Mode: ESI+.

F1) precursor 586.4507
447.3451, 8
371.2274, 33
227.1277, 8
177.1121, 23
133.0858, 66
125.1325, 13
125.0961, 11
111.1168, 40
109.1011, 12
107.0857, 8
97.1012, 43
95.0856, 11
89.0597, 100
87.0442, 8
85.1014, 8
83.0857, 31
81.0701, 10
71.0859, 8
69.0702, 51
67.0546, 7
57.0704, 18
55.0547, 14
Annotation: [M+NH4]+ of C29H60O10; a weak lead is CCCCCCCCCCCOCCOCCOCCOCCOCCOCCOCCOCCOCCO or something close to it. Retention 3.7 min.
Candidates for C29H60O10 [M+NH4]+, with the chance of each: CCCCCCCCCCCC(O)COCCOCCOCCOCCOCCOCCOCCOCCO (in silico) 11%; CCCCCCCCCCCOCCOCCOCCOCCOCCOCCOCCOCCOCCO 5%; not listed 84%

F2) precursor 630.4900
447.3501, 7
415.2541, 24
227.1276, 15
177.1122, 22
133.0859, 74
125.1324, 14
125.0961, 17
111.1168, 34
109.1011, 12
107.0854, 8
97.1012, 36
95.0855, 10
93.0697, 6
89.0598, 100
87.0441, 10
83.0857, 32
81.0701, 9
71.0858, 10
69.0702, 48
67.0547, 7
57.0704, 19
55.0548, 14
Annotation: By mass alone: 111.1168 C8H15+, 97.1012 C7H13+, 89.0598 C4H9O2+, 83.0857 C6H11+, 69.0702 C5H9+. Ranked ion formulas (unconfirmed): C35H68NO8+, score 0.19. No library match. Retention 3.7 min.

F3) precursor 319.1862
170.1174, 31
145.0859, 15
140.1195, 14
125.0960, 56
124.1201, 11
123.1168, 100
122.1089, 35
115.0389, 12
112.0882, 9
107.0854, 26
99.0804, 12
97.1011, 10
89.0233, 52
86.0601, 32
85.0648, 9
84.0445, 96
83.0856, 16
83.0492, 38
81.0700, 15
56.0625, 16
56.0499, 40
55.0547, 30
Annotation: Ion C14H27N2O6+, likely [M+NH4]+ of C14H23NO6; structure open. This ion alone may not settle the call. Retention 3.7 min.

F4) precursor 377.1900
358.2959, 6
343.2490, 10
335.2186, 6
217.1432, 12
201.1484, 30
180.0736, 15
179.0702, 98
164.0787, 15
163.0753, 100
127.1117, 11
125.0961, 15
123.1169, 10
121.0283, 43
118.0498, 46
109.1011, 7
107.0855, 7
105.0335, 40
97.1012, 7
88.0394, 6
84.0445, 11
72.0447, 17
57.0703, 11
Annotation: By mass alone: 123.1169 C9H15+, 118.0498 C4H8NO3+, 84.0445 C4H6NO+, 72.0447 C3H6NO+, 57.0703 C4H9+. No formula scored well. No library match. Retention 3.8 min.

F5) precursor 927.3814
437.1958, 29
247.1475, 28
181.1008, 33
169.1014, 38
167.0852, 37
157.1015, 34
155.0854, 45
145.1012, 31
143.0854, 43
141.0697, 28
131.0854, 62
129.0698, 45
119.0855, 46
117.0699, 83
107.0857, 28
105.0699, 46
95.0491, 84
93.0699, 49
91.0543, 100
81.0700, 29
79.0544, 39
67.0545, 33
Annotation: By mass alone: 131.0854 C10H11+, 117.0699 C9H9+, 105.0699 C8H9+, 93.0699 C7H9+, 91.0543 C7H7+. No formula scored well. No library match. Retention 3.7 min.

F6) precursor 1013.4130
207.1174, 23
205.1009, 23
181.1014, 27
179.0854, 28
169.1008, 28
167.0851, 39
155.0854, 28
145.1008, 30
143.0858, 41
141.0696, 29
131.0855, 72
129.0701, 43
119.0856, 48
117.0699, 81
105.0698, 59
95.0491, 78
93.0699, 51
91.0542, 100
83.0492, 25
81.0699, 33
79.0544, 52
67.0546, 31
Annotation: By mass alone: 131.0855 C10H11+, 117.0699 C9H9+, 105.0698 C8H9+, 91.0542 C7H7+, 79.0544 C6H7+. No formula scored well. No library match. Retention 3.8 min.

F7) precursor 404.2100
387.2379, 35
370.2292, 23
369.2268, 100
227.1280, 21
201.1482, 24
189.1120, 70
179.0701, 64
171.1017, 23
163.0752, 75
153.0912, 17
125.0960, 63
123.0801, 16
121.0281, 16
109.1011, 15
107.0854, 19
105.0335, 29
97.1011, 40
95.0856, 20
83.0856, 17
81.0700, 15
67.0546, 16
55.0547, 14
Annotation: By mass alone: 107.0854 C8H11+, 97.1011 C7H13+, 95.0856 C7H11+, 83.0856 C6H11+, 67.0546 C5H7+. No formula scored well. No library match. Retention 3.7 min.

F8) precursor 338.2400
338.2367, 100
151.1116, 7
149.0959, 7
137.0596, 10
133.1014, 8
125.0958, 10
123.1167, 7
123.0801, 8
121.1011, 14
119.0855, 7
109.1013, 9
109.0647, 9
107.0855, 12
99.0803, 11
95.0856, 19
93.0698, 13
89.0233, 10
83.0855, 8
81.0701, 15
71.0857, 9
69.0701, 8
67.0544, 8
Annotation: By mass alone: 121.1011 C9H13+, 107.0855 C8H11+, 95.0856 C7H11+, 93.0698 C7H9+, 81.0701 C6H9+. No formula scored well. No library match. Retention 3.7 min.

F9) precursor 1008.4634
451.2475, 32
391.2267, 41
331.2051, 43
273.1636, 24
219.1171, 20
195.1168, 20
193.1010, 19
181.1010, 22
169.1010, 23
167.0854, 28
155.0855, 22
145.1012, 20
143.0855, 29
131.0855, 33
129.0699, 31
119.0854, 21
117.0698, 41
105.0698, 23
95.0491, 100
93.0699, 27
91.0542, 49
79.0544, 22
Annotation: By mass alone: 143.0855 C11H11+, 131.0855 C10H11+, 129.0699 C10H9+, 117.0698 C9H9+, 91.0542 C7H7+. No formula scored well. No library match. Retention 3.8 min.

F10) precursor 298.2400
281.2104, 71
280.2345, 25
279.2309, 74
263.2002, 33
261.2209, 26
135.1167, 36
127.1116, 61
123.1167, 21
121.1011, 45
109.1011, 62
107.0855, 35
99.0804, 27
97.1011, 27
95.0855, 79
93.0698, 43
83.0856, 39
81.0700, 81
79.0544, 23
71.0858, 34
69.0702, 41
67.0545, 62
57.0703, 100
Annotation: By mass alone: 95.0855 C7H11+, 93.0698 C7H9+, 81.0700 C6H9+, 67.0545 C5H7+, 57.0703 C4H9+. No formula scored well. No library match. Retention 3.7 min.

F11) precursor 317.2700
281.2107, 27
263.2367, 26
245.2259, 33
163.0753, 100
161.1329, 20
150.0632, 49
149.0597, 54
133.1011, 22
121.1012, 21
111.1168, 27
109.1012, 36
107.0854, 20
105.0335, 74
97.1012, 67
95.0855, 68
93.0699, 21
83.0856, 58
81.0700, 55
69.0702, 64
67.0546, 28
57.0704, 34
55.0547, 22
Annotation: Ion C18H37O4+, likely [M+H]+ of C18H36O4; structure open. Likely class: Fatty Acyls. Retention 3.8 min.

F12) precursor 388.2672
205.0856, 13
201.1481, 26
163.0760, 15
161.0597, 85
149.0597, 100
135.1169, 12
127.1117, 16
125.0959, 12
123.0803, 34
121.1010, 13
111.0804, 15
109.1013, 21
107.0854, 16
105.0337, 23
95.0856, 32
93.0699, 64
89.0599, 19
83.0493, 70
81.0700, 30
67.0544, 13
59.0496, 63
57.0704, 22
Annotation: Ion C20H38NO6+, likely [M+NH4]+ of C20H34O6; structure open. Retention 3.8 min.

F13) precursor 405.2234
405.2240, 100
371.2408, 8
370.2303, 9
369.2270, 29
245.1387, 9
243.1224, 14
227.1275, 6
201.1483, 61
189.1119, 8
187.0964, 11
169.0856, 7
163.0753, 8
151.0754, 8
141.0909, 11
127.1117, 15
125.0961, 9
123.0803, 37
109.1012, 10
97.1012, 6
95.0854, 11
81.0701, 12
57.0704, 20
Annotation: By mass alone: 109.1012 C8H13+, 97.1012 C7H13+, 95.0854 C7H11+, 81.0701 C6H9+, 57.0704 C4H9+. Ranked ion formulas (unconfirmed): C21H34NaO6+, score 0.08. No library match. Retention 3.8 min.

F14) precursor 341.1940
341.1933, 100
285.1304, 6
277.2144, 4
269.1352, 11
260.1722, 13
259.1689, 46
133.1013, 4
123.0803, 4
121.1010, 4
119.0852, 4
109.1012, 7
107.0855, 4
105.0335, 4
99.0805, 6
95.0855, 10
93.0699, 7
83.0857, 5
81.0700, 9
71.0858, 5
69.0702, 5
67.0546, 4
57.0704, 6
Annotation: Losses from the precursor: C4H8 to 285.1304. By mass alone: 109.1012 C8H13+, 95.0855 C7H11+, 93.0699 C7H9+, 81.0700 C6H9+, 57.0704 C4H9+. Ranked ion formulas (unconfirmed): C18H29O6+, score 0.12. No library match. Retention 3.8 min.

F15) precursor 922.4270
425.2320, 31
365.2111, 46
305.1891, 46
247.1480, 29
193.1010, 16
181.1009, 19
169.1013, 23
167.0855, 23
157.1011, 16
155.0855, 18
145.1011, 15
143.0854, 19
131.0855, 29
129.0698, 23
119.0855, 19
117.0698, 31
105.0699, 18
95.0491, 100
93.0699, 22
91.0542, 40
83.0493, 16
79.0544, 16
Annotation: By mass alone: 169.1013 C13H13+, 131.0855 C10H11+, 129.0698 C10H9+, 117.0698 C9H9+, 91.0542 C7H7+. No formula scored well. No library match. Retention 3.7 min.

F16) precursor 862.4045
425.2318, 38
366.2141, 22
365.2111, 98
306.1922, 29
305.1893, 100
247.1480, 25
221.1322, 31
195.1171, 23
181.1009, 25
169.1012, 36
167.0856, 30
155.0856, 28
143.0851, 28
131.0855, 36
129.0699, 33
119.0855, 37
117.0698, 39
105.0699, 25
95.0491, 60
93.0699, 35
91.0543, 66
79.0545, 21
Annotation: By mass alone: 169.1012 C13H13+, 131.0855 C10H11+, 119.0855 C9H11+, 117.0698 C9H9+, 91.0543 C7H7+. No formula scored well. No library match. Retention 3.7 min.

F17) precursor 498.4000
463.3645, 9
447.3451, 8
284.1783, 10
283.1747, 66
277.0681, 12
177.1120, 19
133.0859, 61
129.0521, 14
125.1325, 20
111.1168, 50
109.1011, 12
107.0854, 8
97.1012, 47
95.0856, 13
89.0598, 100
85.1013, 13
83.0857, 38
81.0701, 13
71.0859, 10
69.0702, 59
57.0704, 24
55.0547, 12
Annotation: [M+NH4]+ of C25H52O8; a weak lead is CCCCCCCCCCCOCCOCCOCCOCCOCCOCCOCCO or something close to it. Retention 3.7 min.
Candidates for C25H52O8 [M+NH4]+, with the chance of each: CCCCCCCCCCCC(O)COCCOCCOCCOCCOCCOCCO (in silico) 10%; CCCCCCCCCCCOCCOCCOCCOCCOCCOCCOCCO 4%; not listed 86%

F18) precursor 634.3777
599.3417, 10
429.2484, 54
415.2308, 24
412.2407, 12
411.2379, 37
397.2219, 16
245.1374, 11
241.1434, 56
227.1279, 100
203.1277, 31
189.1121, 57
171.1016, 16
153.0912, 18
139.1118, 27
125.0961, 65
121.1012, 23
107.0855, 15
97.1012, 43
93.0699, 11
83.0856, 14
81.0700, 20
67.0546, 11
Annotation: Losses from the precursor: H2O + NH3 to 599.3417. Ion formula probably C31H56NO12+. Retention 3.8 min.

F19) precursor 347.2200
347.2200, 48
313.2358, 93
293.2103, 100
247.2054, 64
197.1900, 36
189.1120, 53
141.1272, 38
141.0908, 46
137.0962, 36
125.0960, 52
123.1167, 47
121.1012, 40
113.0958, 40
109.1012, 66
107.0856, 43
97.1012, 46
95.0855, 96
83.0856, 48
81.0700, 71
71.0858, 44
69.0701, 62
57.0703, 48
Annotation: Ion C19H32NaO4+, likely [M+Na]+ of C19H32O4; structure open. This scan alone may not settle the call. Retention 3.8 min.

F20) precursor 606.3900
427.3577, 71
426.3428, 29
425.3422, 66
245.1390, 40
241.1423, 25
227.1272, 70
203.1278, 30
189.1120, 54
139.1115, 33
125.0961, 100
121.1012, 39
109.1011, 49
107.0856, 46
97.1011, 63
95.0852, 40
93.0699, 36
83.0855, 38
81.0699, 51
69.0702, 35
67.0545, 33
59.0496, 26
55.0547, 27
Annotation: By mass alone: 109.1011 C8H13+, 107.0856 C8H11+, 97.1011 C7H13+, 95.0852 C7H11+, 81.0699 C6H9+. Ranked ion formulas (unconfirmed): C34H57NO6P+, score 0.24. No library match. Retention 3.7 min.

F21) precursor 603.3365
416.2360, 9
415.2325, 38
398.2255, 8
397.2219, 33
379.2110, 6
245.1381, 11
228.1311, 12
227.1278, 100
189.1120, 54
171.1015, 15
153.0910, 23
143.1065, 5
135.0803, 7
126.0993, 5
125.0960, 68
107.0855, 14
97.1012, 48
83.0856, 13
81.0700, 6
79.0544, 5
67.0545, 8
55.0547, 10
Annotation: Ion formula probably C30H51O12+. Retention 3.7 min.

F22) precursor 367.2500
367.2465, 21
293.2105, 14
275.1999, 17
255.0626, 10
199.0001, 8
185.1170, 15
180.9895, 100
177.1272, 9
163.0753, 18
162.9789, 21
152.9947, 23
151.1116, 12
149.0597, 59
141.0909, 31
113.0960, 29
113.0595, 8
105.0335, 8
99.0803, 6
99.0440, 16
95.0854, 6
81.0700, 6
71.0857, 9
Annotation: Ion C21H35O5+, likely [M+H]+ of C21H34O5; structure open. This scan alone may not settle the call. Retention 3.7 min.

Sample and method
Sample origin: Homo sapiens
MS platform: Q Exactive
Extract: ethanol-water (9:1)
Material: oral cavity swab
Time: day 7
Method: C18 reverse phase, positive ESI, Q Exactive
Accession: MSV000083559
